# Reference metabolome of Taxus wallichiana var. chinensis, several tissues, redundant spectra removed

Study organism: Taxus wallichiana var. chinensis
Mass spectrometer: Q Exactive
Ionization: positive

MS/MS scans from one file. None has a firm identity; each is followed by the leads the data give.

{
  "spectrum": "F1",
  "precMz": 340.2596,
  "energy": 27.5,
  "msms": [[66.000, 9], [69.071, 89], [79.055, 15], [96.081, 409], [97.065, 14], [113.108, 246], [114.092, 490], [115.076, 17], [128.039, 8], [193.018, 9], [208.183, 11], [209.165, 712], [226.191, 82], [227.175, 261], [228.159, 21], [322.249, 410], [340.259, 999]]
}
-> [M+H]+ of C18H33N3O3, probably O=C1CCCCCNC(=O)CCCCCNC(=O)CCCCCN1.
Fragment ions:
340.259 C18H34N3O3+ precursor
322.249 C18H32N3O2+ loss of H2O
227.175 C12H23N2O2+ loss of C6H11NO
226.191 C12H24N3O+ loss of C6H10O2
209.165 C12H21N2O+ loss of C6H13NO2
114.092 C6H12NO+
113.108 C6H13N2+
96.081 C6H10N+
69.071 C5H9+
Possible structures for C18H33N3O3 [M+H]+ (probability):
0.75 O=C1CCCCCNC(=O)CCCCCNC(=O)CCCCCN1
0.25 none of these

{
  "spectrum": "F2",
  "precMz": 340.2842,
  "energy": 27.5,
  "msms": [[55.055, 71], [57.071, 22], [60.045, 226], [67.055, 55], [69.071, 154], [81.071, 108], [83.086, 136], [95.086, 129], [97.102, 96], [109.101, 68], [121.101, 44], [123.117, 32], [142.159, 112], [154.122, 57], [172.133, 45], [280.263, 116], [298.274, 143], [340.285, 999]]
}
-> C20H38NO3+; most likely C20H37NO3 as [M+H]+. No structure assigned.
Fragment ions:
340.285 C20H38NO3+ precursor
298.274 C18H36NO2+ loss of C2H2O
280.263 C18H34NO+ loss of C2H4O2
172.133 C9H18NO2+ loss of C11H20O
154.122 C9H16NO+ loss of C11H22O2
142.159 C9H20N+ loss of C11H18O3
123.117 C9H15+
121.101 C9H13+
109.101 C8H13+
97.102 C7H13+
95.086 C7H11+
83.086 C6H11+
81.071 C6H9+
69.071 C5H9+
67.055 C5H7+
60.045 C2H6NO+
57.071 C4H9+
55.055 C4H7+

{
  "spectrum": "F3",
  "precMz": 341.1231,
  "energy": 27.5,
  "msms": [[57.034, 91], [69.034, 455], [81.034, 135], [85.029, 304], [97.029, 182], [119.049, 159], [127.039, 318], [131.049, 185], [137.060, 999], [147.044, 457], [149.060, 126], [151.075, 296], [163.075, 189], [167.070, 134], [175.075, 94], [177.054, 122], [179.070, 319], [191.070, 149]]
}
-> [M+H-H2O]+ of C16H22O9; a weak lead is COc1cc(C2OC3OC(CO)C(O)C(O)C3OC2CO)ccc1O or something close to it.
Fragment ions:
191.070 C11H11O3+ loss of C5H10O5
179.070 C10H11O3+ loss of C6H10O5
177.054 C10H9O3+ loss of C6H12O5
175.075 C11H11O2+ loss of C5H10O6
167.070 C9H11O3+ loss of C7H10O5
163.075 C10H11O2+ loss of C6H10O6
151.075 C9H11O2+ loss of C7H10O6
149.060 C9H9O2+ loss of C7H12O6
147.044 C9H7O2+ loss of C7H14O6
137.060 C8H9O2+
131.049 C9H7O+
127.039 C6H7O3+
119.049 C8H7O+
97.029 C5H5O2+
85.029 C4H5O2+
81.034 C5H5O+
69.034 C4H5O+
57.034 C3H5O+

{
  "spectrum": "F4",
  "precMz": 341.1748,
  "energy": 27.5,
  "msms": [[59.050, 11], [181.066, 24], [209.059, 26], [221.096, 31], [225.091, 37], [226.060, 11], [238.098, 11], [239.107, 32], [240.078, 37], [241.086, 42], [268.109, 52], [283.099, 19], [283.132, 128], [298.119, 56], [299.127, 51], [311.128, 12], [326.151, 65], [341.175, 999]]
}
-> C21H25O4+; most likely C21H24O4 as [M+H]+. No structure assigned.
Fragment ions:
341.175 C21H25O4+ precursor
326.151 C20H22O4+•
311.128 C19H19O4+ loss of C2H6
299.127 C18H19O4+ loss of C3H6
298.119 C18H18O4+•
268.109 C17H16O3+•
241.086 C15H13O3+ loss of C6H12O
240.078 C15H12O3+•
239.107 C16H15O2+ loss of C5H10O2
225.091 C15H13O2+ loss of C6H12O2
221.096 C16H13O+ loss of C5H12O3
209.059 C14H9O2+ loss of C7H16O2
181.066 C13H9O+ loss of C8H16O3
59.050 C3H7O+

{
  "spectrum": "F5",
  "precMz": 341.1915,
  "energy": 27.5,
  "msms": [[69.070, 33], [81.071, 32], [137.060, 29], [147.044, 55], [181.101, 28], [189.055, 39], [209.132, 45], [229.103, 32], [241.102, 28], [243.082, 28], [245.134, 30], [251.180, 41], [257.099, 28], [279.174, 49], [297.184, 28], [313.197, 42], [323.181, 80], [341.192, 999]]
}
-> Precursor loses H2O to 323.181, CO to 313.197. Candidate ion formulas, none certain: C22H26FO2+ (score 0.17, explains 75%). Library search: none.

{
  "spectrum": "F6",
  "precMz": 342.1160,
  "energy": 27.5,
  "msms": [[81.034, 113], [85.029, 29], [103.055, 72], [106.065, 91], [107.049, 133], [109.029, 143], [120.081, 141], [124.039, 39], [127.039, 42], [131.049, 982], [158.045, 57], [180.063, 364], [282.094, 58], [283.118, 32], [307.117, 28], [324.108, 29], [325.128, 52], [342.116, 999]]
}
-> Precursor loses C6H10O5 to 180.063. Candidate ion formulas, none certain: C13H21NNaO8+ (score 0.56, explains 81%). If right, neutral C13H21NO8, [M+Na]+. Under C13H21NNaO8+: peaks explained: 282.094 C11H17NNaO6+, 180.063 C7H11NNaO3+, 158.045 C6H8NO4+, 131.049 C9H7O+, 127.039 C6H7O3+, 120.081 C8H10N+, 109.029 C6H5O2+, 107.049 C7H7O+, 106.065 C7H8N+, 103.055 C8H7+, 81.034 C5H5O+. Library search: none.

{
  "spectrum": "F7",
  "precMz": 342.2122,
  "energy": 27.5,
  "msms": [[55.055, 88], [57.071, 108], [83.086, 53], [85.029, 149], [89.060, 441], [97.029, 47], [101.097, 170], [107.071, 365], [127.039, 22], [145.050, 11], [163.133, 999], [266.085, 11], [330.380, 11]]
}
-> [M+NH4]+ of C14H28O8; probably CCCCOCCOCCOC1OC(CO)C(O)C(O)C1O or a near isomer. Likely class: Organooxygen compounds.
Fragment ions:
163.133 C8H19O3+ loss of C6H13NO5
107.071 C4H11O3+
101.097 C6H13O+
97.029 C5H5O2+
89.060 C4H9O2+
85.029 C4H5O2+
83.086 C6H11+
57.071 C4H9+
55.055 C4H7+
Possible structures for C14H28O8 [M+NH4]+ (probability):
0.74 CCCCOCCOCCOC1OC(CO)C(O)C(O)C1O
0.26 none of these

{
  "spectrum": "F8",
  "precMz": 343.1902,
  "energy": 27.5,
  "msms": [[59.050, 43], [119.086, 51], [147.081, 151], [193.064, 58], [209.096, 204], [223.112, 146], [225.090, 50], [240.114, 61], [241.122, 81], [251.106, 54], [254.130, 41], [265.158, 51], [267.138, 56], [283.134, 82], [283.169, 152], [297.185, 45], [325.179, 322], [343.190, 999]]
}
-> Composition C21H27O4+; not identified further.
Fragment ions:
343.190 C21H27O4+ precursor
297.185 C20H25O2+ loss of CH2O2
283.169 C19H23O2+ loss of C2H4O2
283.134 C18H19O3+ loss of C3H8O
267.138 C18H19O2+ loss of C3H8O2
265.158 C19H21O+ loss of C2H6O3
254.130 C17H18O2+•
241.122 C16H17O2+ loss of C5H10O2
225.090 C15H13O2+ loss of C6H14O2
223.112 C16H15O+ loss of C5H12O3
209.096 C15H13O+ loss of C6H14O3
147.081 C10H11O+ loss of C11H16O3
119.086 C9H11+
59.050 C3H7O+

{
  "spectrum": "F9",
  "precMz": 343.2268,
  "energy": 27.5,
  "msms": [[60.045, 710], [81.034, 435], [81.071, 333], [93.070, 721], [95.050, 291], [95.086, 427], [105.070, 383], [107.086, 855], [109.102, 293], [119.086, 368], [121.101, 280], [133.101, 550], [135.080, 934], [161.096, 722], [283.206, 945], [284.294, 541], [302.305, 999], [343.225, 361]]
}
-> Composition C22H31O3+; not identified further.
Fragment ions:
343.225 C22H31O3+ precursor
283.206 C20H27O+ loss of C2H4O2
161.096 C11H13O+ loss of C11H18O2
135.080 C9H11O+
133.101 C10H13+
121.101 C9H13+
119.086 C9H11+
109.102 C8H13+
107.086 C8H11+
105.070 C8H9+
95.086 C7H11+
95.050 C6H7O+
93.070 C7H9+
81.071 C6H9+
81.034 C5H5O+

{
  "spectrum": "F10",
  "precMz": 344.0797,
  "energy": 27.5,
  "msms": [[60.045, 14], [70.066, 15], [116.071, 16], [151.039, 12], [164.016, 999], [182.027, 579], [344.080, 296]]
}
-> C14H18NO7S+; most likely C14H17NO7S as [M+H]+. No structure assigned.
Fragment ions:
344.080 C14H18NO7S+ precursor
182.027 C8H8NO2S+ loss of C6H10O5
164.016 C8H6NOS+ loss of C6H12O6

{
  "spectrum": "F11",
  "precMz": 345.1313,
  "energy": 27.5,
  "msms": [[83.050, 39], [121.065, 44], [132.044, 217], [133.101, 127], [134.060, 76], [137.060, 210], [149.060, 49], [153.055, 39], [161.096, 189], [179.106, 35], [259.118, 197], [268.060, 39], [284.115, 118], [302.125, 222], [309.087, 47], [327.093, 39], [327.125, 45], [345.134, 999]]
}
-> Precursor loses HNCO to 302.125. Low-mass fragments fit 161.096 C11H13O+, 153.055 C8H9O3+, 134.060 C8H8NO+, 133.101 C10H13+, 121.065 C8H9O+, 83.050 C5H7O+. No formula scored well. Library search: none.

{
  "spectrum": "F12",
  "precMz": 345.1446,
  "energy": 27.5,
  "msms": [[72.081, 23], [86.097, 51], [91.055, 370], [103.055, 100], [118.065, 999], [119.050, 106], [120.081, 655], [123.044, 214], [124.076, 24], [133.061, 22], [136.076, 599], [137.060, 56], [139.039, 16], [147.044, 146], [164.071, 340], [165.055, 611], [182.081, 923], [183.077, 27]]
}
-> C18H21N2O5+; most likely C18H20N2O5 as [M+H]+. No structure assigned. Likely class: Carboxylic acids and derivatives.
Fragment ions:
182.081 C9H12NO3+ loss of C9H9NO2
165.055 C9H9O3+ loss of C9H12N2O2
164.071 C9H10NO2+ loss of C9H11NO3
147.044 C9H7O2+ loss of C9H14N2O3
137.060 C8H9O2+
136.076 C8H10NO+
123.044 C7H7O2+
120.081 C8H10N+
119.050 C8H7O+
118.065 C8H8N+
103.055 C8H7+
91.055 C7H7+
86.097 C5H12N+
Possible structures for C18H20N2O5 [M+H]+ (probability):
0.13 NC(Cc1ccc(O)cc1)C(=O)OC(c1ccccc1)C(N)C(=O)O
0.87 none of these

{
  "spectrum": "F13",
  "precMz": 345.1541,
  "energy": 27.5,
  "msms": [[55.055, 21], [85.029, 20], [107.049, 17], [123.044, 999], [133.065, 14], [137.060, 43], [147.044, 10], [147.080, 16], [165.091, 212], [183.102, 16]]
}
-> Best ion formula, uncertain: C16H25O8+.
Fragment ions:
165.091 C10H13O2+ loss of C6H12O6
137.060 C8H9O2+
123.044 C7H7O2+
Possible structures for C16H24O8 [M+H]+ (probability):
0.16 CC(CCc1ccc(O)cc1O)OC1OC(CO)C(O)C(O)C1O
0.06 CC(CCc1ccc(O)c(O)c1)OC1OC(CO)C(O)C(O)C1O
0.05 OCC1OC(OCCCCc2ccc(O)cc2O)C(O)C(O)C1O
0.04 CC(CCc1cc(O)cc(O)c1)OC1OC(CO)C(O)C(O)C1O
0.69 none of these

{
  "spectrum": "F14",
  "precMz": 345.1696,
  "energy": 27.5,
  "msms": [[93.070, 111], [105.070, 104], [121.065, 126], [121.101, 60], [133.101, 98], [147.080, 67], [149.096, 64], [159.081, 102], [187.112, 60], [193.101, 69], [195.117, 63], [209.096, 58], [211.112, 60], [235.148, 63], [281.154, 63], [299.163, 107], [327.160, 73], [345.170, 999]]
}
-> C20H25O5+; most likely C20H24O5 as [M+H]+. No structure assigned.
Fragment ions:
345.170 C20H25O5+ precursor
327.160 C20H23O4+ loss of H2O
281.154 C19H21O2+ loss of CH2O2 + H2O
235.148 C18H19+ loss of C2H6O5
211.112 C15H15O+ loss of C5H10O4
209.096 C15H13O+ loss of C5H12O4
195.117 C15H15+ loss of C5H10O5
193.101 C15H13+ loss of C5H12O5
187.112 C13H15O+ loss of C7H10O4
159.081 C11H11O+ loss of C9H14O4
149.096 C10H13O+ loss of C10H12O4
147.080 C10H11O+ loss of C10H14O4
133.101 C10H13+
121.101 C9H13+
121.065 C8H9O+
105.070 C8H9+
93.070 C7H9+

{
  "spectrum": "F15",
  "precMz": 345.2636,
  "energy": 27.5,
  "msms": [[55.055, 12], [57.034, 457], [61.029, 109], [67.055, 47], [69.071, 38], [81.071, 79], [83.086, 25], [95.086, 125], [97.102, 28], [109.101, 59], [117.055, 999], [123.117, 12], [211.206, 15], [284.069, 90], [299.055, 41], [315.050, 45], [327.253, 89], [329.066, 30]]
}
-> Best ion formula, uncertain: C19H37O5+.
Fragment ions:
327.253 C19H35O4+ loss of H2O
117.055 C5H9O3+
109.101 C8H13+
95.086 C7H11+
81.071 C6H9+
67.055 C5H7+
61.029 C2H5O2+
57.034 C3H5O+
